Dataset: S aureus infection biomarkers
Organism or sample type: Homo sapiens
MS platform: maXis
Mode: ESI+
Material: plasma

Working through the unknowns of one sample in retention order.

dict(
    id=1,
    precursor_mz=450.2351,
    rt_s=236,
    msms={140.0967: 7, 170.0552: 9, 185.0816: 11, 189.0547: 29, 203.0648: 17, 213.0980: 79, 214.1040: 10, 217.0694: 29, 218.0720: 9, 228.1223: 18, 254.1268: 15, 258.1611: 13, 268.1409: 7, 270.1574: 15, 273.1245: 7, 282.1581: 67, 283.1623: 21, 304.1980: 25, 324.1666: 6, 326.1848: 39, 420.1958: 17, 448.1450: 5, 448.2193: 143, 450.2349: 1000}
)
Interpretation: Ion formula C24H33N3NaO4+; adduct and structure open. This ion alone may not settle the call. Confidence 0.98.
Peak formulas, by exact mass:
  170.0552 = C6H8N3O3+
  189.0547 = C12H8NNa+•
  203.0648 = C8H10N3NaO2+•
  213.0980 = C11H14N2NaO+
  217.0694 = C10H12NNaO3+•
  228.1223 = C11H18NO4+
  254.1268 = C15H16N3O+
  268.1409 = C14H19N3NaO+
  273.1245 = C18H18NaO+
  282.1581 = C17H20N3O+
  304.1980 = C15H27N3NaO2+
  450.2349 = C24H33N3NaO4+ (precursor)

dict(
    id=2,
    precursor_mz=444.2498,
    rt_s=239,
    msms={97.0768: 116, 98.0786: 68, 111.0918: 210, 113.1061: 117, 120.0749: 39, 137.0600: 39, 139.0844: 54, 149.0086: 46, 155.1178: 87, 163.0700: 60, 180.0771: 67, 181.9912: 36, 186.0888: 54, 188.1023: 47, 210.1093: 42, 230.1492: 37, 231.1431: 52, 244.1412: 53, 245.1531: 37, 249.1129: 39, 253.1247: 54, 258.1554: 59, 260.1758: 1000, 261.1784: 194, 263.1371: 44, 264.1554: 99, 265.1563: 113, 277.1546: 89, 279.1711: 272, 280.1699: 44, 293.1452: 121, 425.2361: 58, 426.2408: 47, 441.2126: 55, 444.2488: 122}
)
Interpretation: [M+H]+ of C24H33N3O5; a weak lead is COc1ccccc1OCC(O)C[N+]1([O-])CCN(CC(=O)Nc2c(C)cccc2C)CC1 or something close to it. Confidence 0.51.
Possible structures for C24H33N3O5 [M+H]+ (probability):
  COc1ccccc1OCC(O)C[N+]1([O-])CCN(CC(=O)Nc2c(C)cccc2C)CC1 (23%)
  COc1ccccc1OCC(O)CN1CC[N+]([O-])(CC(=O)Nc2c(C)cccc2C)CC1 (3%)
  something else (74%)
Peak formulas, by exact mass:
  111.0918 = C6H11N2+
  113.1061 = C6H13N2+
  155.1178 = C8H15N2O+
  163.0700 = C5H11N2O4+
  188.1023 = C7H14N3O3+
  260.1758 = C17H24O2+•
  263.1371 = C14H19N2O3+
  265.1563 = C19H21O+
  277.1546 = C15H21N2O3+
  444.2488 = C24H34N3O5+ (precursor)

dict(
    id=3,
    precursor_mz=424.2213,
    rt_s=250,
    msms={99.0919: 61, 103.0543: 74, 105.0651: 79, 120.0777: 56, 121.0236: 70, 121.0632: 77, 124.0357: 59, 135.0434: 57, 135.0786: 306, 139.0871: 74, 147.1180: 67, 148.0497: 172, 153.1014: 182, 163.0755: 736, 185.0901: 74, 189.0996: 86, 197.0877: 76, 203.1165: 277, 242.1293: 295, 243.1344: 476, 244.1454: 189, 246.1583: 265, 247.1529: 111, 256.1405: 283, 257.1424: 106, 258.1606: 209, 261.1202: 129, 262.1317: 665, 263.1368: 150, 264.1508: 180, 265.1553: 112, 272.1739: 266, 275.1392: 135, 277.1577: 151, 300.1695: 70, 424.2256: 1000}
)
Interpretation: Low-mass fragments fit 105.0651 C3H9N2O2+, 103.0543 C8H7+, 99.0919 C5H11N2+.

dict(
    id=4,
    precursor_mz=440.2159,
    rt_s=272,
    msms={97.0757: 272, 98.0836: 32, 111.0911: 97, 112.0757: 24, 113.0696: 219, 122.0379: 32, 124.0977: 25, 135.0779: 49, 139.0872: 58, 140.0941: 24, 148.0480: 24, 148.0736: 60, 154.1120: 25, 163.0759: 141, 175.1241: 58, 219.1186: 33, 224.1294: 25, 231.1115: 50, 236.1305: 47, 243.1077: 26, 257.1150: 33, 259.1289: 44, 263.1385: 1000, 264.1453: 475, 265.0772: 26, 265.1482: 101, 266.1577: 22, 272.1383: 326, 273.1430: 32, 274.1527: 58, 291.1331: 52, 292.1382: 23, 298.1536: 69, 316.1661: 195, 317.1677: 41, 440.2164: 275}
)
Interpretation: Low-mass fragments fit 113.0696 C5H9N2O+, 111.0911 C6H11N2+, 97.0757 C5H9N2+.

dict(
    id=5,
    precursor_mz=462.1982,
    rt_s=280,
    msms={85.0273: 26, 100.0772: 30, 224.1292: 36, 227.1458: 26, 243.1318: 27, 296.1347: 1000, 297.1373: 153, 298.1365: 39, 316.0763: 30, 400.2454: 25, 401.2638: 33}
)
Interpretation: Best ion formula, uncertain: C24H29N3NaO5+. Confidence 0.72.
Peak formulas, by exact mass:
  296.1347 = C15H19N3NaO2+

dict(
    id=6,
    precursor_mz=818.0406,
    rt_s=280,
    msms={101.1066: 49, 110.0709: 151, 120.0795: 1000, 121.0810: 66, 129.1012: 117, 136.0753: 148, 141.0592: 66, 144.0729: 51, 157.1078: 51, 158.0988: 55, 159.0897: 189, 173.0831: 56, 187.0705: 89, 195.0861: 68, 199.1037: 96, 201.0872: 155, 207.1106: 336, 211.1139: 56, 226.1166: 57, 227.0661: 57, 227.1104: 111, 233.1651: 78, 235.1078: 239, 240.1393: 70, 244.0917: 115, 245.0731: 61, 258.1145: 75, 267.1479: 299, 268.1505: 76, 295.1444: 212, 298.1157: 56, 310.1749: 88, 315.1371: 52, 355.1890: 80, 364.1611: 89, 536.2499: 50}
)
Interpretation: Low-mass fragments fit 136.0753 C8H10NO+, 120.0795 C8H10N+. Often a marker: 120.0795 (phenylalanine immonium); isomers are possible.

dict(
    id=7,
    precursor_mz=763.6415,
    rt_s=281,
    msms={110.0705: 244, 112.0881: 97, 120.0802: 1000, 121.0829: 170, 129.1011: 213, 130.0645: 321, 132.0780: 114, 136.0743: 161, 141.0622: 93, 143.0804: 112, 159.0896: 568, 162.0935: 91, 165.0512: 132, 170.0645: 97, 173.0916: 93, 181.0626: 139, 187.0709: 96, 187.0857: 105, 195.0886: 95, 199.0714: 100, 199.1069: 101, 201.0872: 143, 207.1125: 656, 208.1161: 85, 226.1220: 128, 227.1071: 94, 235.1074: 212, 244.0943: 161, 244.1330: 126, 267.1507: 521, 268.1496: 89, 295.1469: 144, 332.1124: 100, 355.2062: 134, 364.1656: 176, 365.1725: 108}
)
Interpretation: Low-mass fragments fit 143.0804 C6H11N2O2+, 130.0645 C9H8N+, 120.0802 C8H10N+. Often a marker: 130.0645 (indole methylene), 120.0802 (phenylalanine immonium); isomers are possible.

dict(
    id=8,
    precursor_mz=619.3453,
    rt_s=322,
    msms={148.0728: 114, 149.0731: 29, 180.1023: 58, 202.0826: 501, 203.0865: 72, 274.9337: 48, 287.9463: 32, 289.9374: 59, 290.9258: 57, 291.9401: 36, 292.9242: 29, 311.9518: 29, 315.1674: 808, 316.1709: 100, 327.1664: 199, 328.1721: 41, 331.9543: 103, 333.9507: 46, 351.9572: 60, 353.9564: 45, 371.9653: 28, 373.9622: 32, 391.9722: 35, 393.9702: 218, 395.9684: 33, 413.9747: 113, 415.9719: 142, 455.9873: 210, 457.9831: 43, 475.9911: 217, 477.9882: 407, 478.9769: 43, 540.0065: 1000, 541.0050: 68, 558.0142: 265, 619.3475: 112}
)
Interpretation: Best ion formula, uncertain: C32H52NaO10+. This ion alone may not settle the call. Much of the strong signal is not assigned to this ion.

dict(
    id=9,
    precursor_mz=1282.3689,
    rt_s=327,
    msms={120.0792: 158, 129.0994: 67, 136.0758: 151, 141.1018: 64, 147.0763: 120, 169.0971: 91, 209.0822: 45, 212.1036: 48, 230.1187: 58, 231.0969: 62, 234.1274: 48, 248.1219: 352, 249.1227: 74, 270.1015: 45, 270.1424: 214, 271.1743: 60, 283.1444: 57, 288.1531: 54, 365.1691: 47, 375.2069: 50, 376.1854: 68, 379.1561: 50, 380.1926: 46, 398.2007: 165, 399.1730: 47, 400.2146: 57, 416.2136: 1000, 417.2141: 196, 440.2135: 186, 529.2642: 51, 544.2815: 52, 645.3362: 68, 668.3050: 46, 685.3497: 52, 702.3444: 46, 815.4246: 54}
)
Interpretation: Low-mass fragments fit 141.1018 C7H13N2O+, 120.0792 C8H10N+. Often a marker: 120.0792 (phenylalanine immonium); isomers are possible.
